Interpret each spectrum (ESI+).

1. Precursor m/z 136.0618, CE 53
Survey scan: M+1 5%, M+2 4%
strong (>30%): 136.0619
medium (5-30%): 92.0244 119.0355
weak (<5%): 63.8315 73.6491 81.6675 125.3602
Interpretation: The ion is C5H6N5+. (p = 1.00). Observed at 937 s.
Annotated peaks: 136.0619 C5H6N5+ (precursor); 119.0355 C5H3N4+ (loss of NH3); 92.0244 C4H2N3+ (loss of CH4N2)

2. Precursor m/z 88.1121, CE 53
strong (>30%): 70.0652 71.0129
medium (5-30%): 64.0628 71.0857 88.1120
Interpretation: The ion is C5H14N+. The spectrum may be mixed. Observed at 941 s.

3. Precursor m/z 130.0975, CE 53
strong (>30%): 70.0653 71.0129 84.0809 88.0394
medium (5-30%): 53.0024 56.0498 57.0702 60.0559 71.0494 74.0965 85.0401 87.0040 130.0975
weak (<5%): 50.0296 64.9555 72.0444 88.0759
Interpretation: Best ion formula, uncertain: C5H12N3O+. The spectrum may be mixed. Observed at 992 s.

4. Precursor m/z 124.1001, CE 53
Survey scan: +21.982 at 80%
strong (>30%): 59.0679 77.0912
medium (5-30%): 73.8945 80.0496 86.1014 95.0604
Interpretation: By mass alone: 95.0604 C5H7N2+, 80.0496 C5H6N+. Observed at 999 s.

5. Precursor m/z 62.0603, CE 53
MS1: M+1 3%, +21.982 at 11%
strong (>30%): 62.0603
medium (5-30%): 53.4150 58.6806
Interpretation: Best ion formula, uncertain: C2H8NO+. May be an in-source fragment. Observed at 1033 s.

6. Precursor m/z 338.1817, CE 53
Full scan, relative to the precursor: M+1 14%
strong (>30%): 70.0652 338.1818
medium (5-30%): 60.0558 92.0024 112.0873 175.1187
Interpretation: [M+H]+ of C15H23N5O4; a weak lead is Arginyltyrosine, N=C(N)NCCCC(N)C(=O)NC(Cc1ccc(O)cc1)C(=O)O or something close to it. Class: Carboxylic acids and derivatives. (p = 0.51). Observed at 1047 s.
Ranked candidates for C15H23N5O4 [M+H]+: Arginyltyrosine, N=C(N)NCCCC(N)C(=O)NC(Cc1ccc(O)cc1)C(=O)O, p=0.32; Kyotorphin, N=C(N)NCCCC(NC(=O)C(N)Cc1ccc(O)cc1)C(=O)O, p=0.06; not listed, p=0.62
Annotated peaks: 338.1818 C15H24N5O4+ (precursor); 175.1187 C6H15N4O2+; 112.0873 C5H10N3+; 70.0652 C4H8N+

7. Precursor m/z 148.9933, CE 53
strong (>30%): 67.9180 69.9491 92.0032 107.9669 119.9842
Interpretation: Likely inorganic or metal-containing ion. (p = 0.65). Observed at 1140 s.

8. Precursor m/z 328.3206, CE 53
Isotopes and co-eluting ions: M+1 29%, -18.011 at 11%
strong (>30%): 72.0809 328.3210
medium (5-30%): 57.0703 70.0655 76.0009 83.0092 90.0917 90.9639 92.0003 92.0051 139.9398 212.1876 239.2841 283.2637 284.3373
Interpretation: Best ion formula, uncertain: C20H42NO2+. The call may need more than this one scan. (p = 0.68). Observed at 1147 s.
Ranked candidates for C20H41NO2 [M+H]+: 1-(dimethylamino)ethyl hexadecanoate, CCCCCCCCCCCCCCCC(=O)OC(C)N(C)C, p=0.12; 2-(dimethylamino)ethyl hexadecanoate, CCCCCCCCCCCCCCCC(=O)OCCN(C)C, p=0.09; not listed, p=0.79
Annotated peaks: 328.3210 C20H42NO2+ (precursor); 283.2637 C18H35O2+ (loss of C2H7N); 90.0917 C4H12NO+; 72.0809 C4H10N+; 70.0655 C4H8N+; 57.0703 C4H9+

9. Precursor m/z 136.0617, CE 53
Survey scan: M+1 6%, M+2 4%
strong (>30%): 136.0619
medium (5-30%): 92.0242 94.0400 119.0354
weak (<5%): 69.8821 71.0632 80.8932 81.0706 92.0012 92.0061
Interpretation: The ion is C5H6N5+. Class: Imidazopyrimidines. This scan alone may not settle the call. (p = 0.98). Observed at 1229 s.
Annotated peaks: 136.0619 C5H6N5+ (precursor); 119.0354 C5H3N4+ (loss of NH3); 94.0400 C4H4N3+ (loss of CH2N2); 92.0242 C4H2N3+ (loss of CH4N2)

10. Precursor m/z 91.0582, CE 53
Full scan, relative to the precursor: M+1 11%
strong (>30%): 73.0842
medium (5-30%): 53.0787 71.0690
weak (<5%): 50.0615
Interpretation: The ion is C3H8NO2+. What was isolated is the M+1 isotope of that ion. Observed at 1229 s.

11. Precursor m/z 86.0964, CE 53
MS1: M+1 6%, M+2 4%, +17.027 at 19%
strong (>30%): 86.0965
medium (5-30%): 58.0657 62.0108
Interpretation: Likely formula C5H11N ([M+H]+, ion C5H12N+). This scan alone may not settle the call. (p = 0.81). Observed at 1230 s.
Ranked candidates for C5H11N [M+H]+: Piperidine, C1CCNCC1, p=0.32; not listed, p=0.68
Annotated peaks: 86.0965 C5H12N+ (precursor); 58.0657 C3H8N+ (loss of C2H4)

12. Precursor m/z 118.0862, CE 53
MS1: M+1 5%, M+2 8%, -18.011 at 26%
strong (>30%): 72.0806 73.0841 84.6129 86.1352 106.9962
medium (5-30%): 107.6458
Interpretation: The ion is C5H12NO2+. Much of the strong signal is not assigned to this ion. Observed at 1342 s.

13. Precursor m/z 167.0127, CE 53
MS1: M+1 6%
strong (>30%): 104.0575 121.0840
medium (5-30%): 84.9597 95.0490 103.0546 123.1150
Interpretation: Not annotated. Observed at 1351 s.

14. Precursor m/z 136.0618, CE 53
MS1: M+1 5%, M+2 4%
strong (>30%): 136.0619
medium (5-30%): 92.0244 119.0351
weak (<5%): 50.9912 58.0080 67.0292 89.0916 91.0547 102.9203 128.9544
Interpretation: The ion is C5H6N5+. This scan alone may not settle the call. (p = 0.98). Observed at 1364 s.
Annotated peaks: 136.0619 C5H6N5+ (precursor); 119.0351 C5H3N4+ (loss of NH3); 92.0244 C4H2N3+ (loss of CH4N2); 67.0292 C3H3N2+ (loss of C2H3N3)

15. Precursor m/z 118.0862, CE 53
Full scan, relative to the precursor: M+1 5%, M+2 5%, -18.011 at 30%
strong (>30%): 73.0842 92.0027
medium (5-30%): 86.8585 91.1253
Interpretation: Best ion formula, uncertain: C5H12NO2+. Much of the strong signal is not assigned to this ion. Observed at 1438 s.

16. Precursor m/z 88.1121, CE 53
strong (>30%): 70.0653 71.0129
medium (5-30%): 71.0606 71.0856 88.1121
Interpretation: The ion is C5H14N+. The spectrum may be mixed. Observed at 1448 s.

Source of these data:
Instrument: Thermo Q Exactive Orbitrap
Sample metadata: run type: pooled QC; treatment group: Quality Control; chromatography: HILIC; Merck SeQuant ZIC-HILIC (150 x 2.1 mm, 5 µm); sample source: Quality Control; material: Duodenum
Title: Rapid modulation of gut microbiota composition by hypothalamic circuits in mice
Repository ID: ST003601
